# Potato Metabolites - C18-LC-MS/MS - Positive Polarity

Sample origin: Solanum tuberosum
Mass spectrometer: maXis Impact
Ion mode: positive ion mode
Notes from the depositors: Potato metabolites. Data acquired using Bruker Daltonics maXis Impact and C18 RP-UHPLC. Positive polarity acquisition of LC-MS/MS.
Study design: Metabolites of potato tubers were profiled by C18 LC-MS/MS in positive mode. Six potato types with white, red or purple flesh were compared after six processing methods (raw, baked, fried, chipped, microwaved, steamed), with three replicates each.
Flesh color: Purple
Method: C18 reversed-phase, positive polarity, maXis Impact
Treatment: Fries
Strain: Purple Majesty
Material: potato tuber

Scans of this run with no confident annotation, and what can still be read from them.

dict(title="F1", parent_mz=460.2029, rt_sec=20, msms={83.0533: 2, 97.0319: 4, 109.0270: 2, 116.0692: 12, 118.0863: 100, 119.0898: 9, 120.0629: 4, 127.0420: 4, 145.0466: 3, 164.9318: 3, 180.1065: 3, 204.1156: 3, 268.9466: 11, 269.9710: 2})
Best ion formula, uncertain: C17H34NO13+. A better scan would help confirm this.

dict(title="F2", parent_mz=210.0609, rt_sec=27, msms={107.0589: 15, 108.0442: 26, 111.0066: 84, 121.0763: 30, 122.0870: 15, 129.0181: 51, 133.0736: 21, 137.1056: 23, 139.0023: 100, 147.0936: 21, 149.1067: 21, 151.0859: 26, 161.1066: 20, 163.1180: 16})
Best ion formula, uncertain: C6H12NO7+.

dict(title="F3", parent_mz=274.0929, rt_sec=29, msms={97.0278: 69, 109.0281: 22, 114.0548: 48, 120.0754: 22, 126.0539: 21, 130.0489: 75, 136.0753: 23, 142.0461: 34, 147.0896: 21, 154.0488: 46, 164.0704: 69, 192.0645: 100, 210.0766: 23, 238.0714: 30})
C11H16NO7+; most likely C11H15NO7 as [M+H]+. No structure assigned. Likely class: Carboxylic acids and derivatives.
Ranked candidates for C11H17NO8 [M+H-H2O]+: 0.08 O=C(O)C1CCC(=O)N1CC1(O)OCC(O)C(O)C1O; 0.07 N-Fructosyl pyroglutamate, O=C(O)C1CCC(=O)N1CC1(O)OC(CO)C(O)C1O; 0.85 something else
Assigned peaks: 238.0714 C11H12NO5+; 210.0766 C10H12NO4+; 192.0645 C10H10NO3+; 164.0704 C9H10NO2+; 154.0488 C7H8NO3+; 136.0753 C8H10NO+; 130.0489 C5H8NO3+; 126.0539 C6H8NO2+; 114.0548 C5H8NO2+; 109.0281 C6H5O2+; 97.0278 C5H5O2+

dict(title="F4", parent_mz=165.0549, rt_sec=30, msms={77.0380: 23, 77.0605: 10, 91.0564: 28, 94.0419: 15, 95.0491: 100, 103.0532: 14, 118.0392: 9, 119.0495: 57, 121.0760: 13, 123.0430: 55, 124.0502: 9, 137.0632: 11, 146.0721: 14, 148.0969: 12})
The ion is C9H9O3+. A better scan would help confirm this.
Assigned peaks: 123.0430 C7H7O2+; 119.0495 C8H7O+; 103.0532 C8H7+; 95.0491 C6H7O+; 94.0419 C6H6O+•; 77.0380 C6H5+

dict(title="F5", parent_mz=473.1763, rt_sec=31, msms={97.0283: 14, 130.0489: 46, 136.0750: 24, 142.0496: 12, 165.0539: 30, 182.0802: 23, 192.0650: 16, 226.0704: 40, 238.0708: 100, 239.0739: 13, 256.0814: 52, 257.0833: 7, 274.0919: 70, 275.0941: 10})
Best ion formula, uncertain: C20H29N2O11+. Likely class: Carboxylic acids and derivatives.
Assigned peaks: 274.0919 C11H16NO7+; 256.0814 C11H14NO6+; 238.0708 C11H12NO5+; 226.0704 C10H12NO5+; 192.0650 C10H10NO3+; 182.0802 C9H12NO3+; 165.0539 C9H9O3+; 142.0496 C6H8NO3+; 136.0750 C8H10NO+; 130.0489 C5H8NO3+; 97.0283 C5H5O2+

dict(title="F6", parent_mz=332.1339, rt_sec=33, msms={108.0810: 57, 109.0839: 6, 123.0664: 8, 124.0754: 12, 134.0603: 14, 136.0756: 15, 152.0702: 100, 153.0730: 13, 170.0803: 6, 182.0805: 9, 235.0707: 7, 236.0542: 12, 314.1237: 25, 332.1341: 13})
Tentatively Pyridoxine + O-Hex, Cc1ncc(COC2OC(CO)C(O)C(O)C2O)c(CO)c1O or a related isomer (C14H21NO8, [M+H]+). Likely class: Pyridines and derivatives.
Ranked candidates for C14H21NO8 [M+H]+: 0.23 Pyridoxine + O-Hex, Cc1ncc(COC2OC(CO)C(O)C(O)C2O)c(CO)c1O; 0.06 Cc1ncc(COCC2OC(O)C(O)C(O)C2O)c(CO)c1O; 0.04 Cc1ncc(COC2(CO)OC(CO)C(O)C2O)c(CO)c1O; 0.67 something else
Assigned peaks: 332.1341 precursor; 314.1237 C14H20NO7+; 236.0542 C11H10NO5+; 182.0805 C9H12NO3+; 170.0803 C8H12NO3+; 152.0702 C8H10NO2+; 136.0756 C8H10NO+; 134.0603 C8H8NO+; 124.0754 C7H10NO+; 108.0810 C7H10N+

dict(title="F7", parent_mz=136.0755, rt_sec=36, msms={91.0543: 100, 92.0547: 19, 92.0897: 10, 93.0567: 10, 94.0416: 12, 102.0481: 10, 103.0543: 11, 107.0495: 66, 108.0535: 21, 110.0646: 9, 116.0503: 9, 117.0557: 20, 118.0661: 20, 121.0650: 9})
The ion is C8H10NO+. A better scan would help confirm this.
Assigned peaks: 107.0495 C7H7O+; 94.0416 C6H6O+•; 91.0543 C7H7+

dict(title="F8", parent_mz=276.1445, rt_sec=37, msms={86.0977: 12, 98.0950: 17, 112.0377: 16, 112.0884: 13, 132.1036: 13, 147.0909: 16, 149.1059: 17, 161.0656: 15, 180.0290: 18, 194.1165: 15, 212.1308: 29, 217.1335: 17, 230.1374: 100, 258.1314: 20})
The ion is C12H22NO6+.

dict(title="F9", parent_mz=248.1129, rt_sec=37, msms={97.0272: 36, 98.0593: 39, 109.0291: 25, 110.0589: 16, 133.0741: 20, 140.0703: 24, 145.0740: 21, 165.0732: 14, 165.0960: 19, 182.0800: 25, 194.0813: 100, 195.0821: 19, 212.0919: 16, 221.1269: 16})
Best ion formula, uncertain: C10H18NO6+.
Ranked candidates for C10H17NO6 [M+H]+: 0.12 Linamarin, CC(C)(C#N)OC1OC(CO)C(O)C(O)C1O; 0.04 CC=CC(=O)NC1C(O)OC(CO)C(O)C1O (in silico); 0.84 something else
Assigned peaks: 212.0919 C10H14NO4+; 194.0813 C10H12NO3+; 182.0800 C9H12NO3+; 140.0703 C7H10NO2+; 110.0589 C6H8NO+; 109.0291 C6H5O2+; 98.0593 C5H8NO+

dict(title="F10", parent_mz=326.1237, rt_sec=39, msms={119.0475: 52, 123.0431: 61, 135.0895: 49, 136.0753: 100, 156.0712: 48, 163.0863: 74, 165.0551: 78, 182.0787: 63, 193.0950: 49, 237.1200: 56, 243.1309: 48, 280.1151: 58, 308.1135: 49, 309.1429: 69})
Best ion formula, uncertain: C15H20NO7+.

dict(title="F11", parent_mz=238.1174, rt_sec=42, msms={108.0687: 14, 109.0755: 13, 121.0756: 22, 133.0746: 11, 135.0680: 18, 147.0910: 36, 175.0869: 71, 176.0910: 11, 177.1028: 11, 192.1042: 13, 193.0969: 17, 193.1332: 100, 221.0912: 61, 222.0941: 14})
Precursor loses NH3 to 221.0912, C5H7NO3 to 109.0755. Fragments with one fitting formula: 147.0910 C9H11N2+, 121.0756 C7H9N2+, 109.0755 C6H9N2+.

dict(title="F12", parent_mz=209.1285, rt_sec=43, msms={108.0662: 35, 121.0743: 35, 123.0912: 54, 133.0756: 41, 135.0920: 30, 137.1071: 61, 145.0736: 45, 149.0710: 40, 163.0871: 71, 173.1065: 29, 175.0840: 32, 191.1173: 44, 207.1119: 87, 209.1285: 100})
The ion is C11H17N2O2+.

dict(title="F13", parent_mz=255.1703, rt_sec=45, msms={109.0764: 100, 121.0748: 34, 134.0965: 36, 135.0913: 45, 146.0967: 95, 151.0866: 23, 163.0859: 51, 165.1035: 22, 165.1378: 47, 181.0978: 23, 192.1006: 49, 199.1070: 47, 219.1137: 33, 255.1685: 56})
Best ion formula, uncertain: C13H23N2O3+. The call may need more than this one scan.
Assigned peaks: 255.1685 precursor; 199.1070 C9H15N2O3+; 192.1006 C11H14NO2+; 165.1378 C10H17N2+; 151.0866 C8H11N2O+; 146.0967 C10H12N+; 135.0913 C8H11N2+; 134.0965 C9H12N+; 121.0748 C7H9N2+; 109.0764 C6H9N2+

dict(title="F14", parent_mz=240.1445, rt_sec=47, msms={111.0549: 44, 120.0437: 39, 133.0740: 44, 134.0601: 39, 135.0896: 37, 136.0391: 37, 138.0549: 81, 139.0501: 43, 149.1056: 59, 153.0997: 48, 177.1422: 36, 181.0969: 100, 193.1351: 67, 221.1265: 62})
Fragments with one fitting formula: 139.0501 C6H7N2O2+, 111.0549 C5H7N2O+.

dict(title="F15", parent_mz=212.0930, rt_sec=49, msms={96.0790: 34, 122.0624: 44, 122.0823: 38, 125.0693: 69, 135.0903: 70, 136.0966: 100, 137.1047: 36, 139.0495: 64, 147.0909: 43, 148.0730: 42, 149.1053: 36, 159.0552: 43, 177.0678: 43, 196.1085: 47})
Fragments with one fitting formula: 147.0909 C9H11N2+, 136.0966 C5H14NO3+.

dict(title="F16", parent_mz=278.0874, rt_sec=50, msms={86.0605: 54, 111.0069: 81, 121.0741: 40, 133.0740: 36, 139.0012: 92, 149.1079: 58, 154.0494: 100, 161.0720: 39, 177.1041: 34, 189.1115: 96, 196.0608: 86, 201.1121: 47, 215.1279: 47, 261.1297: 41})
C10H16NO8+; most likely C10H15NO8 as [M+H]+. No structure assigned.

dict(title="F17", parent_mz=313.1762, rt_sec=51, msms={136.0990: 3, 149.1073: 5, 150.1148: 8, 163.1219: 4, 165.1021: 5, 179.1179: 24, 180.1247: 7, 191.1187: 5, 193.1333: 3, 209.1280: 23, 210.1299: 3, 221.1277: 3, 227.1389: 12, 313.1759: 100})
Fragments with one fitting formula: 165.1021 C9H13N2O+, 163.1219 C10H15N2+, 149.1073 C9H13N2+. Candidate ion formulas, none certain: C15H25N2O5+ (score 0.14, explains 88%).

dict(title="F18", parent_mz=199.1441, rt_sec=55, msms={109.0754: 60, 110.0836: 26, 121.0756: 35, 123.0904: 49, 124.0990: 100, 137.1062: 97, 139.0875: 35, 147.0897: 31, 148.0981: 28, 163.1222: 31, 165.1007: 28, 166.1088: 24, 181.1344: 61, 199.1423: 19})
Precursor loses H2O to 181.1344, 2 H2O to 163.1222. Fragments with one fitting formula: 137.1062 C8H13N2+, 109.0754 C6H9N2+.

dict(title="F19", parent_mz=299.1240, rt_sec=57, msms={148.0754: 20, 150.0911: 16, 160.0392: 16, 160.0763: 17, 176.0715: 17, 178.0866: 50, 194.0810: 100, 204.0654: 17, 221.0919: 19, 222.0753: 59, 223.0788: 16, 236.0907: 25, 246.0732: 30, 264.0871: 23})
Best ion formula, uncertain: C13H19N2O6+.
Assigned peaks: 264.0871 C13H14NO5+; 236.0907 C12H14NO4+; 222.0753 C11H12NO4+; 221.0919 C11H13N2O3+; 204.0654 C11H10NO3+; 194.0810 C10H12NO3+; 178.0866 C10H12NO2+; 160.0392 C9H6NO2+; 150.0911 C9H12NO+; 148.0754 C9H10NO+

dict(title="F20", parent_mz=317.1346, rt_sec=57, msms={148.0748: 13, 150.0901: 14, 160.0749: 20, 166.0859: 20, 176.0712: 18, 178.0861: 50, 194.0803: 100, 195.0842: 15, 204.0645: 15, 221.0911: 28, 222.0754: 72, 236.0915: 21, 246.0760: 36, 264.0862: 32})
Best ion formula, uncertain: C13H21N2O7+.
Assigned peaks: 264.0862 C13H14NO5+; 246.0760 C13H12NO4+; 236.0915 C12H14NO4+; 222.0754 C11H12NO4+; 221.0911 C11H13N2O3+; 204.0645 C11H10NO3+; 194.0803 C10H12NO3+; 178.0861 C10H12NO2+; 166.0859 C9H12NO2+; 160.0749 C10H10NO+; 150.0901 C9H12NO+; 148.0748 C9H10NO+

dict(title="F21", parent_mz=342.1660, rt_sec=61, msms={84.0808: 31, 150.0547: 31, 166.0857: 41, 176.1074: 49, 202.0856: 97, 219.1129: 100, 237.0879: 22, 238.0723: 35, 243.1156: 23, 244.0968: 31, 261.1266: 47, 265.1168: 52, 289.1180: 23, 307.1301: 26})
Best ion formula, uncertain: C15H24N3O6+.
Assigned peaks: 289.1180 C15H17N2O4+; 265.1168 C13H17N2O4+; 244.0968 C14H14NO3+; 238.0723 C14H10N2O2+•; 219.1129 C12H15N2O2+; 202.0856 C12H12NO2+; 176.1074 C11H14NO+; 166.0857 C9H12NO2+; 150.0547 C8H8NO2+; 84.0808 C5H10N+

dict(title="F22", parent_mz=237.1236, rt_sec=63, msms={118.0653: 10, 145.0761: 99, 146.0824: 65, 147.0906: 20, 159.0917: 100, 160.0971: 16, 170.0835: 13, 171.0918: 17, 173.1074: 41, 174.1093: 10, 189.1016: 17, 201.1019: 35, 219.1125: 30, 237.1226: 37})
C12H17N2O3+; most likely C12H16N2O3 as [M+H]+. No structure assigned.
Assigned peaks: 237.1226 precursor; 219.1125 C12H15N2O2+; 201.1019 C12H13N2O+; 189.1016 C11H13N2O+; 173.1074 C11H13N2+; 171.0918 C11H11N2+; 170.0835 C11H10N2+•; 159.0917 C10H11N2+; 147.0906 C9H11N2+; 145.0761 C9H9N2+; 118.0653 C8H8N+

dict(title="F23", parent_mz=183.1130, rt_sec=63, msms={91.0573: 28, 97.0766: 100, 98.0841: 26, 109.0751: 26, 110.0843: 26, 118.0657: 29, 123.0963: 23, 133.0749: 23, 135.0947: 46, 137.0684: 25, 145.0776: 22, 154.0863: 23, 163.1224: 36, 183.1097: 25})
C9H15N2O2+; most likely C9H14N2O2 as [M+H]+. No structure assigned. Some main peaks are unassigned, so the spectrum may be mixed.

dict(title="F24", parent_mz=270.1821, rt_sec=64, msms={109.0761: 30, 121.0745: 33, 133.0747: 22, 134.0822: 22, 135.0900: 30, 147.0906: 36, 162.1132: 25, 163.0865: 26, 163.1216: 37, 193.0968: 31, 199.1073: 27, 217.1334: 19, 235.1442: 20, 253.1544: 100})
Precursor loses NH3 to 253.1544, H2O + NH3 to 235.1442. Fragments with one fitting formula: 109.0761 C6H9N2+.

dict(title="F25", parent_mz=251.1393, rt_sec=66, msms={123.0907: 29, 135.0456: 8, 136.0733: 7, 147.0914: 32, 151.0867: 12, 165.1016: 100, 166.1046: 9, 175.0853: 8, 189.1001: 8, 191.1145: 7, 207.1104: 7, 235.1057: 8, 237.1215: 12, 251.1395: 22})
Best ion formula, uncertain: C13H19N2O3+.
Assigned peaks: 251.1395 precursor; 175.0853 C10H11N2O+; 165.1016 C9H13N2O+; 151.0867 C8H11N2O+; 147.0914 C9H11N2+; 123.0907 C7H11N2+

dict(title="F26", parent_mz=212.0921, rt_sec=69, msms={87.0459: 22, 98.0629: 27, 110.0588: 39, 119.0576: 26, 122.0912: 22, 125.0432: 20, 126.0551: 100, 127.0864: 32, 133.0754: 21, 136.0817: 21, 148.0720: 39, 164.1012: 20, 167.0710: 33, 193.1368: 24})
Best ion formula, uncertain: C10H14NO4+. Some main peaks are unassigned, so the spectrum may be mixed.

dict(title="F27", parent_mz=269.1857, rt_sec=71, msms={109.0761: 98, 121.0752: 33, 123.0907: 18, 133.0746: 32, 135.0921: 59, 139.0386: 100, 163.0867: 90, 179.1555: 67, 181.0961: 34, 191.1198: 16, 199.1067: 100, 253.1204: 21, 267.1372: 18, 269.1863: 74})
Best ion formula, uncertain: C14H25N2O3+.
Assigned peaks: 269.1863 precursor; 199.1067 C9H15N2O3+; 181.0961 C9H13N2O2+; 139.0386 C7H7O3+; 135.0921 C8H11N2+; 123.0907 C7H11N2+; 121.0752 C7H9N2+; 109.0761 C6H9N2+

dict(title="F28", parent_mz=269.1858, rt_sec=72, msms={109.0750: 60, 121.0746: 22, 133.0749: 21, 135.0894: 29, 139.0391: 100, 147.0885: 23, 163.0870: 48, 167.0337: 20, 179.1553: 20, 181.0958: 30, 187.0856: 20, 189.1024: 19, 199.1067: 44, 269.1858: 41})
Best ion formula, uncertain: C14H25N2O3+.
Assigned peaks: 269.1858 precursor; 199.1067 C9H15N2O3+; 189.1024 C11H13N2O+; 181.0958 C9H13N2O2+; 139.0391 C7H7O3+; 133.0749 C8H9N2+; 109.0750 C6H9N2+

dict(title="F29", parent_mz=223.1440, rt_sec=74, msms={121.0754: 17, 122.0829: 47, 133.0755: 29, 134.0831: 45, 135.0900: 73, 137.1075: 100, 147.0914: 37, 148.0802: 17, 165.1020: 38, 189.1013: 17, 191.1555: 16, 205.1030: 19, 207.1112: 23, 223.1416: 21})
The ion is C12H19N2O2+.
